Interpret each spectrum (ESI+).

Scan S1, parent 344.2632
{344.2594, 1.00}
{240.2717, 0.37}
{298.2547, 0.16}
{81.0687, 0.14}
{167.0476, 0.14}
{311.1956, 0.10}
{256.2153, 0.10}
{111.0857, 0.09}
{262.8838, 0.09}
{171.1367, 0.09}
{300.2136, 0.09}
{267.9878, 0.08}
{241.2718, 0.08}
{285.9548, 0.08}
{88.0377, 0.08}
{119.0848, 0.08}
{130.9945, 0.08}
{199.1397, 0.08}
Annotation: Formula: undetermined. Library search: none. Retention time: 512 s.

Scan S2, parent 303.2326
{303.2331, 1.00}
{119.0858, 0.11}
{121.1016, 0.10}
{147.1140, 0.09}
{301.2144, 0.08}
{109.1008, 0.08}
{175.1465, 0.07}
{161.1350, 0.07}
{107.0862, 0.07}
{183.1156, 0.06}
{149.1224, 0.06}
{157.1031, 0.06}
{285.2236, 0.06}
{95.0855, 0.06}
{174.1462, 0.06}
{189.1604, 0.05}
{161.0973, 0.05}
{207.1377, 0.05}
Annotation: Composition C20H31O2+; not identified further. Retention time: 533 s.

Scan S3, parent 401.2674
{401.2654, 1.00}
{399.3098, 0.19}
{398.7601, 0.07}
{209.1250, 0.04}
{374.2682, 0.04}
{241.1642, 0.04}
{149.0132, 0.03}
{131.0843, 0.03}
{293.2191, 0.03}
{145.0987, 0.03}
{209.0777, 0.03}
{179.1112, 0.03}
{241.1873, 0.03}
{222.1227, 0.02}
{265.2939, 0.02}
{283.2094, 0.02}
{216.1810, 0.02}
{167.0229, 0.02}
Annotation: Composition C23H38NaO4+; not identified further. This ion alone may not settle the call. Retention time: 525 s.

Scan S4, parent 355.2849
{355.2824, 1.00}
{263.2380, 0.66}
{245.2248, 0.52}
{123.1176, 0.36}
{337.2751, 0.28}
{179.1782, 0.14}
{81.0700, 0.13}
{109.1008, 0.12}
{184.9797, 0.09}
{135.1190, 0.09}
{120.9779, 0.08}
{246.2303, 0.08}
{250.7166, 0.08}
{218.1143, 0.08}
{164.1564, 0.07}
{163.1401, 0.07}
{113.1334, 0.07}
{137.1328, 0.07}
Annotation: Precursor loses H2O to 337.2751. Fragments with one fitting formula: 137.1328 C10H17+, 123.1176 C9H15+, 113.1334 C8H17+, 109.1008 C8H13+, 81.0700 C6H9+. Formula: undetermined. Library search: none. Retention time: 519 s.

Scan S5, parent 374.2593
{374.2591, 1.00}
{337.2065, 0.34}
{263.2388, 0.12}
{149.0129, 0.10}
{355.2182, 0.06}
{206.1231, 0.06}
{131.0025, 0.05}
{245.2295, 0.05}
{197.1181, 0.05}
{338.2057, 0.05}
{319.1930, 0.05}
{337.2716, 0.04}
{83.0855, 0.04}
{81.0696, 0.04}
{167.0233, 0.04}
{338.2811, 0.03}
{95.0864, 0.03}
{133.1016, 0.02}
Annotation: Fragments with one fitting formula: 133.1016 C10H13+, 95.0864 C7H11+, 83.0855 C6H11+, 81.0696 C6H9+. Formula: undetermined. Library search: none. Retention time: 532 s.

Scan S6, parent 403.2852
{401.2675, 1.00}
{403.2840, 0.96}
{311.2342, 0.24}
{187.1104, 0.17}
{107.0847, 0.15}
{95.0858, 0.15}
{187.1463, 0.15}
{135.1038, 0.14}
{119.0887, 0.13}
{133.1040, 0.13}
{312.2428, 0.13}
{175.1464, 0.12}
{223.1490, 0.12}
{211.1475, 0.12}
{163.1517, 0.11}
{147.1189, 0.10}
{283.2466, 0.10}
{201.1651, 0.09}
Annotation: Best ion formula, uncertain: C25H39O4+. Retention time: 524 s.

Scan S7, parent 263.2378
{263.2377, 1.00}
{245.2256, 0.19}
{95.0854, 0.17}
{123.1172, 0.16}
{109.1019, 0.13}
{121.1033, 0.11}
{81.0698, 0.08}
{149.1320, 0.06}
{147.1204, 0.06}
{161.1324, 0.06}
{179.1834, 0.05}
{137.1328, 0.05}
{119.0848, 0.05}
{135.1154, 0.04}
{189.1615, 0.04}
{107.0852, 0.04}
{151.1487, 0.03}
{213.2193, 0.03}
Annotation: Composition C18H31O+; not identified further. A better scan would help confirm this. Retention time: 529 s.
Assigned peaks: 81.0698 C6H9+ (C12H22O lost); 95.0854 C7H11+ (C11H20O lost); 107.0852 C8H11+ (C10H20O lost); 109.1019 C8H13+ (C10H18O lost); 119.0848 C9H11+ (C9H20O lost); 123.1172 C9H15+ (C9H16O lost); 137.1328 C10H17+ (C8H14O lost); 149.1320 C11H17+ (C7H14O lost); 151.1487 C11H19+ (C7H12O lost); 161.1324 C12H17+ (C6H14O lost); 263.2377 C18H31O+ (precursor)

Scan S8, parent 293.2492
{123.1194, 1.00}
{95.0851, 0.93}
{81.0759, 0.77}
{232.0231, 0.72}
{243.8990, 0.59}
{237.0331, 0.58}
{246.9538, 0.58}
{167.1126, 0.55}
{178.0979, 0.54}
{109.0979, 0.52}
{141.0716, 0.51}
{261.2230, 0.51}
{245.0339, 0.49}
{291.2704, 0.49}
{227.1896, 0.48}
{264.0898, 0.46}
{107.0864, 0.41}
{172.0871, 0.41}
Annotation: Precursor loses CH4O to 261.2230. Fragments with one fitting formula: 107.0864 C8H11+. Formula: undetermined. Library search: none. Retention time: 516 s.

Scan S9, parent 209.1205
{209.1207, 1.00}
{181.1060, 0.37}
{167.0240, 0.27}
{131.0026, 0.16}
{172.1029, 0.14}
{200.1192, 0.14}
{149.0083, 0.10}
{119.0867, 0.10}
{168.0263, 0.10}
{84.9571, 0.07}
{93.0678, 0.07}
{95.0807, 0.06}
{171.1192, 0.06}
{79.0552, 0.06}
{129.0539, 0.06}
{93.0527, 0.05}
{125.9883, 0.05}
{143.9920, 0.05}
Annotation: Formula: undetermined. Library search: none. Retention time: 527 s.

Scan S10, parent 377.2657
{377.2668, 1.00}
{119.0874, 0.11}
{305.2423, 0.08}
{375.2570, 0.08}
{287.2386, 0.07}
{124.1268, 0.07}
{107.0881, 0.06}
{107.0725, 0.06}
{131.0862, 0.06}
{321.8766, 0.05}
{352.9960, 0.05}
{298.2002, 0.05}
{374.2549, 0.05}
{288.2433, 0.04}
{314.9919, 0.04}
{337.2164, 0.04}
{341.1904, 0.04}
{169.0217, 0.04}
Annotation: Composition C21H38NaO4+; not identified further. This ion alone may not settle the call. Retention time: 519 s.

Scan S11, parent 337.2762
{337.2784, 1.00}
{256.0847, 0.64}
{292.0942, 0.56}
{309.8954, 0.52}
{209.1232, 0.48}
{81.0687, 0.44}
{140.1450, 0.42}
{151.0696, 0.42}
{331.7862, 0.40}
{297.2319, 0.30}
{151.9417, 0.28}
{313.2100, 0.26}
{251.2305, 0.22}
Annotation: Best ion formula, uncertain: C21H37O3+. A better scan would help confirm this. Retention time: 525 s.

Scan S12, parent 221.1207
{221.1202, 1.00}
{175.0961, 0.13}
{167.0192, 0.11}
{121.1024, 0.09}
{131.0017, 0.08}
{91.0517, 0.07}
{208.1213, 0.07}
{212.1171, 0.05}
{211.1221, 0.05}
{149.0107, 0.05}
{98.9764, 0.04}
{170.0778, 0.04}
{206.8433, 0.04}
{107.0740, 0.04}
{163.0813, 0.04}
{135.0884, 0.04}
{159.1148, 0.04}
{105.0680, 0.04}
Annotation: Formula: undetermined. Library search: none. Retention time: 523 s.

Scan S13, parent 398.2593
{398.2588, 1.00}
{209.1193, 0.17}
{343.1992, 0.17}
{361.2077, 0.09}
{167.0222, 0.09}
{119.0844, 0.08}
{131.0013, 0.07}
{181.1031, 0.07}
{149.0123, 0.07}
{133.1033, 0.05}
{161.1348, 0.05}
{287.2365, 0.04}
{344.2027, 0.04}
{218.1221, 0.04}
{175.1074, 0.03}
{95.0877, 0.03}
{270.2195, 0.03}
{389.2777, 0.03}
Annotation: Formula: undetermined. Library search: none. Retention time: 526 s.

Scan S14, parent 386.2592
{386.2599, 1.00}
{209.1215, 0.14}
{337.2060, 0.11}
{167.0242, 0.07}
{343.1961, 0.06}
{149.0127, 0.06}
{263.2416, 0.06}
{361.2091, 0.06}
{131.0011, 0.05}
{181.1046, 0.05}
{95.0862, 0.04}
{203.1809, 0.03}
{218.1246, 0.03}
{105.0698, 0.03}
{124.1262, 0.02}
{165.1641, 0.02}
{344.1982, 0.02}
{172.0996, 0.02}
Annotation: Fragments with one fitting formula: 165.1641 C12H21+, 105.0698 C8H9+, 95.0862 C7H11+. Formula: undetermined. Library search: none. Retention time: 527 s.

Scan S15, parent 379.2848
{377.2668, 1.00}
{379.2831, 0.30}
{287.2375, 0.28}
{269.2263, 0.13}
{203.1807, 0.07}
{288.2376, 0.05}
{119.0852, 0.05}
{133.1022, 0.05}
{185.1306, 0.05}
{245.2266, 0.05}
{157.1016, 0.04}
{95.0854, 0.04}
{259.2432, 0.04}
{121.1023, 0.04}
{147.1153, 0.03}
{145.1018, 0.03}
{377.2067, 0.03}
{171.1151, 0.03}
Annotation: Best ion formula, uncertain: C23H39O4+. A better scan would help confirm this. Retention time: 527 s.

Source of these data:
Organism: Mus musculus
MS platform: maXis
Preparation in this study: Tissue and biofluid extracts analysed by LC-MS/MS on a Bruker maXis qTOF; dilution series and pooled mixes included as quality controls.
Material: small intestine
Data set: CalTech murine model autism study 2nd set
